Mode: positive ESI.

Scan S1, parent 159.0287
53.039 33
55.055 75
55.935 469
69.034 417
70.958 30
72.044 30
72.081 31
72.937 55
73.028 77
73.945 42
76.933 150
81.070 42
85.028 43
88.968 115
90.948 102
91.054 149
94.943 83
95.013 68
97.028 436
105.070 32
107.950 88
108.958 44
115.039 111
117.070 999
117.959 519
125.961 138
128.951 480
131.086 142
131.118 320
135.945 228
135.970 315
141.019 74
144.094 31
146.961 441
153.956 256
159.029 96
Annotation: Best ion formula, uncertain: C6H7O5+. Another ion of the same compound would help confirm this. Some main peaks are unassigned, so the spectrum may be mixed. Eluted at 648 s.

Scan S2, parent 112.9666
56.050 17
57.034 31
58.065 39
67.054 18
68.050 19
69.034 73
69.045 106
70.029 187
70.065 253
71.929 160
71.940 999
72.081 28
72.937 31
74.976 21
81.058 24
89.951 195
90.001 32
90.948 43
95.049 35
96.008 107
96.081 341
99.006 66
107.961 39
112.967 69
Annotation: Not annotated. Eluted at 648 s.

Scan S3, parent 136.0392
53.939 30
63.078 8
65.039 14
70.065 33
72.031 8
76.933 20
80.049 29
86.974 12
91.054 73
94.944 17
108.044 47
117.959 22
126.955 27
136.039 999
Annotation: Best ion formula, uncertain: C7H6NO2+. Eluted at 652 s.

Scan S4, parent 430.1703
55.939 18
141.018 43 C6H5O4+
159.028 26
173.096 73 C12H13O+
184.075 20
191.107 999 C12H15O2+
219.102 141 C13H15O3+
249.061 20
257.758 25
359.113 41 C19H19O7+ (loss of H9NO3)
377.123 49 C19H21O8+ (loss of 2 H2O + NH3)
395.133 133 C19H23O9+ (loss of H2O + NH3)
Annotation: [M+NH4]+ of C19H24O10; a weak lead is CC(Cc1ccc(C(C)C(=O)OC2OC(C(=O)O)C(O)C(O)C2O)cc1)C(=O)O or something close to it. Confidence 0.50. Eluted at 653 s.
Ranked candidates for C19H24O10 [M+NH4]+: CC(Cc1ccc(C(C)C(=O)OC2OC(C(=O)O)C(O)C(O)C2O)cc1)C(=O)O: 0.17; none of these: 0.83

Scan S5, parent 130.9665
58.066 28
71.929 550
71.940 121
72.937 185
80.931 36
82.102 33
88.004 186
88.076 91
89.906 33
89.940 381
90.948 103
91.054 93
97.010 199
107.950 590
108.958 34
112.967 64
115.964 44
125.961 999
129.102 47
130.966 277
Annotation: Likely inorganic or metal-containing ion. Confidence 0.80. Eluted at 653 s.

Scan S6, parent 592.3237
86.096 176 C5H12N+
104.107 39 C5H14NO+
125.000 29 C2H6O4P+
141.176 18
163.016 22 C5H8O4P+
181.025 20 C5H10O5P+
184.073 116 C5H15NO4P+
235.036 23 C8H12O6P+
240.097 24
262.197 20
394.386 18
422.194 20 C18H33NO8P+ (loss of C10H18O2)
485.975 21
533.248 25
592.324 999 C28H51NO10P+ (precursor)
Annotation: Best ion formula, uncertain: C28H51NO10P+. Confidence 0.79. Eluted at 655 s.
Ranked candidates for C28H50NO10P [M+H]+: 2-(prostaglandin E2)-glycero-3-phosphocholine, CCCCCC(O)C=CC1C(O)CC(=O)C1CC=CCCCC(=O)OC(CO)COP(=O)([O-])OCC[N+](C)(C)C: 0.30; 2-(prostaglandin H2)-glycero-3-phosphocholine, CCCCCC(O)C=CC1C2CC(OO2)C1CC=CCCCC(=O)OC(CO)COP(=O)([O-])OCC[N+](C)(C)C: 0.30; none of these: 0.40

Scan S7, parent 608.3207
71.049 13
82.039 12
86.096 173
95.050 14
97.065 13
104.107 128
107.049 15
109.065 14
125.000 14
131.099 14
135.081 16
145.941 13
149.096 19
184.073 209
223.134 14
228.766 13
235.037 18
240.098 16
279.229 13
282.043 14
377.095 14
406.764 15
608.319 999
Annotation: By mass alone: 149.096 C10H13O+, 135.081 C9H11O+, 109.065 C7H9O+, 107.049 C7H7O+, 104.107 C5H14NO+, 97.065 C6H9O+, 95.050 C6H7O+, 86.096 C5H12N+, 71.049 C4H7O+. Often a marker: 104.107 (choline); isomers are possible. Ranked ion formulas (unconfirmed): C28H51NO11P+ (score 0.17, explains 86%). Eluted at 655 s.

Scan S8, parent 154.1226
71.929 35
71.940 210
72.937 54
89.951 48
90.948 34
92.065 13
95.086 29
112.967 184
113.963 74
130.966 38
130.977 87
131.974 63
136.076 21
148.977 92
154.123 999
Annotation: Composition C9H16NO+; not identified further. Another ion of the same compound would help confirm this. Eluted at 663 s.

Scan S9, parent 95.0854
53.039 41 C4H5+ (loss of C3H6)
53.939 20
53.998 89
54.034 67
55.055 236 C4H7+ (loss of C3H4)
56.082 14
60.022 18
65.039 19
67.054 668 C5H7+ (loss of C2H4)
71.029 18
72.028 225
80.034 29
81.033 81
85.056 16
91.054 21
93.051 44
93.070 136
95.086 999 C7H11+ (precursor)
Annotation: Best ion formula, uncertain: C7H11+. Confidence 0.90. Eluted at 663 s.

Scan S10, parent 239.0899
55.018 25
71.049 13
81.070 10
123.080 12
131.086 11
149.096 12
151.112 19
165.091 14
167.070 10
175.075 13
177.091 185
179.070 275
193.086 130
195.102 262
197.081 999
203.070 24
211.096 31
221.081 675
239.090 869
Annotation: Mass differences fit H2O to 221.081. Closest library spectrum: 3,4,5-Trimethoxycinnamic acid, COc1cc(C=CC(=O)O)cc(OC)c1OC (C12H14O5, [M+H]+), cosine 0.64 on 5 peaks; too weak to name it. Eluted at 664 s.

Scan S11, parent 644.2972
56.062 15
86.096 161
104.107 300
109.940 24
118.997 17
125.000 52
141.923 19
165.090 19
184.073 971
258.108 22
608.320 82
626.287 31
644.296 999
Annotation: By mass alone: 104.107 C5H14NO+, 86.096 C5H12N+. Often a marker: 104.107 (choline); isomers are possible. Eluted at 665 s.

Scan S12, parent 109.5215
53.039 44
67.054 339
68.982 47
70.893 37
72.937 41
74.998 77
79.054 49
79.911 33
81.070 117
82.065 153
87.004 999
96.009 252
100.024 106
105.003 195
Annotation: Unassigned. Eluted at 674 s.

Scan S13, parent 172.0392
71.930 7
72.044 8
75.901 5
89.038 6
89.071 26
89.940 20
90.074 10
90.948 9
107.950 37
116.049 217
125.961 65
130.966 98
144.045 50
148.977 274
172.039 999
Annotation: Composition C10H6NO2+; not identified further. Another ion of the same compound would help confirm this. Eluted at 675 s.

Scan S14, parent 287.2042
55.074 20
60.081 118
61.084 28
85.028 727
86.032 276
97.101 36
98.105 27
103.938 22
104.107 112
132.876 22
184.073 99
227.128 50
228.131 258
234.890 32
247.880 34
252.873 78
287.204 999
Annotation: Composition C15H28NO4+; not identified further. Likely class: Fatty Acyls. The selected precursor is its M+1 isotope peak. Confidence 0.97. Eluted at 677 s.

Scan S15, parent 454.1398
86.866 16
104.108 18
168.063 37
184.073 36
242.813 19
280.165 20
304.935 18
307.052 17
365.080 137 C17H16N3NaO3S+•
366.088 999 C17H17N3NaO3S+ (loss of C4H8O2)
366.136 27
436.127 32
454.139 607 C21H25N3NaO5S+ (precursor)
Annotation: Likely formula C21H25N3O5S ([M+Na]+, ion C21H25N3NaO5S+). Another ion of the same compound would help confirm this. Confidence 0.80. Eluted at 678 s.

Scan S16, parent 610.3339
86.096 49 C5H12N+
104.107 114 C5H14NO+
184.073 999 C5H15NO4P+
258.110 19
574.312 31
592.324 95 C28H51NO10P+ (loss of H2O)
610.334 100 C28H53NO11P+ (precursor)
Annotation: Likely formula C28H52NO11P ([M+H]+, ion C28H53NO11P+). Confidence 0.70. Eluted at 679 s.
Ranked candidates for C28H52NO11P [M+H]+: CCCCCC(O)C=CC1OC(O)CC(O)C1CC=CCCCC(=O)OC(CO)COP(=O)([O-])OCC[N+](C)(C)C (in silico): 0.10; none of these: 0.90

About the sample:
Organism: Homo sapiens
Method: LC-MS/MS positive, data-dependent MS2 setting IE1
Material: plasma
Title: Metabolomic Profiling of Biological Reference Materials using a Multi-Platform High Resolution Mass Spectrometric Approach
